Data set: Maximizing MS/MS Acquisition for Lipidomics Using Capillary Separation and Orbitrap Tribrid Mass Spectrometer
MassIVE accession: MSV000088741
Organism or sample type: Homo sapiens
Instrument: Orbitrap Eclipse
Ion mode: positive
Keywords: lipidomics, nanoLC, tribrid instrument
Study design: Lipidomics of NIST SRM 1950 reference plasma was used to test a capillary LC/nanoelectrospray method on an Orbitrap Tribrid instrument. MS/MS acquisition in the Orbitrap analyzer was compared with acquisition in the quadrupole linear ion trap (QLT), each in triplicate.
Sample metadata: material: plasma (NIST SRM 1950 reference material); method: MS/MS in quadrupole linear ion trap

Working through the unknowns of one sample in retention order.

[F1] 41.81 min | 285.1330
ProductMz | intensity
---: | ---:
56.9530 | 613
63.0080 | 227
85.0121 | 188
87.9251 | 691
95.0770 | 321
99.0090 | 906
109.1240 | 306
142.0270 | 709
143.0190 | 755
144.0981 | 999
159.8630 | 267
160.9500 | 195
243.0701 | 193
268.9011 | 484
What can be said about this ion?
No confident match or formula.

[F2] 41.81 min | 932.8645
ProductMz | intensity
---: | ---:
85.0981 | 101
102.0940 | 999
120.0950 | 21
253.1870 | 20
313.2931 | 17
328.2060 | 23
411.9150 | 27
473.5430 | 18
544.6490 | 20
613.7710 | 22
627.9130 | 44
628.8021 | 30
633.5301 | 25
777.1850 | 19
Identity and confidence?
Ion formula probably C59H114NO6+. Much of the strong signal is not assigned to this ion.

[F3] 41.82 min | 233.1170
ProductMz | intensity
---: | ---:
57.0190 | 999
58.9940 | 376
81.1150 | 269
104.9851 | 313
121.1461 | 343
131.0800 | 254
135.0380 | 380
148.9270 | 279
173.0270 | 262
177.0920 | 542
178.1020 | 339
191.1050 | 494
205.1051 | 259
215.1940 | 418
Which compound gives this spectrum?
Neutral losses: C2H2O to 191.1050.

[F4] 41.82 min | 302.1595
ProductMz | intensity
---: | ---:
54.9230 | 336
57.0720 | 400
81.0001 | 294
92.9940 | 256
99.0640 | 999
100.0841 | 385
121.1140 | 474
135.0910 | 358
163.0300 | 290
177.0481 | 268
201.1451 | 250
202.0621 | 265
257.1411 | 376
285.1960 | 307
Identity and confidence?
The ion is C14H24NO6+. This scan alone may not settle the call. Much of the strong signal is not assigned to this ion.

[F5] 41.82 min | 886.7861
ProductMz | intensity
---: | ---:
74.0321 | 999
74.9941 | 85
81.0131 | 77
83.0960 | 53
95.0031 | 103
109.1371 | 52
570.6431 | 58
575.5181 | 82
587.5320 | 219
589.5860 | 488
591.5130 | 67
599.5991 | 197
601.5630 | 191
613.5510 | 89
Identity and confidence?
Ion formula probably C56H104NO6+. Much of the strong signal is not assigned to this ion.

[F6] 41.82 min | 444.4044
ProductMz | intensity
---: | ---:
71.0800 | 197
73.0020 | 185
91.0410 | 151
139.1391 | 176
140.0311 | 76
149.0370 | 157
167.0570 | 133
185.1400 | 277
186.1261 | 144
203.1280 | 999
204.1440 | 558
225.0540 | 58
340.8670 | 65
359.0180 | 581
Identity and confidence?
Ion formula probably C26H54NO4+. Much of the strong signal is not assigned to this ion.

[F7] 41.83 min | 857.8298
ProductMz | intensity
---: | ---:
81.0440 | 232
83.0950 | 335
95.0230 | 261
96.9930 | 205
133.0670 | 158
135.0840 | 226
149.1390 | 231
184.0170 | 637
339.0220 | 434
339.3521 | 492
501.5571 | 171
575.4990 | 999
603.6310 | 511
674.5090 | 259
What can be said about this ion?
No annotation.

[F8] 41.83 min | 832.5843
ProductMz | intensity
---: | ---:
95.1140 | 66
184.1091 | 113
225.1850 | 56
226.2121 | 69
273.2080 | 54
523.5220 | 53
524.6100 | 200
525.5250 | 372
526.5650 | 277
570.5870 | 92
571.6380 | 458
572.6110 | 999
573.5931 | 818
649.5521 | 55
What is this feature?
Probably PC 40:7, C48H82NO8P, as [M+H]+. This scan alone may not settle the call. Estimated probability 0.77.
Peaks: m/z 184.1091 C6H19NO3P+; m/z 225.1850 C14H25O2+; m/z 523.5220 C38H67+; m/z 525.5250 C37H67N+•; m/z 572.6110 C40H78N+; m/z 573.5931 C40H77O+
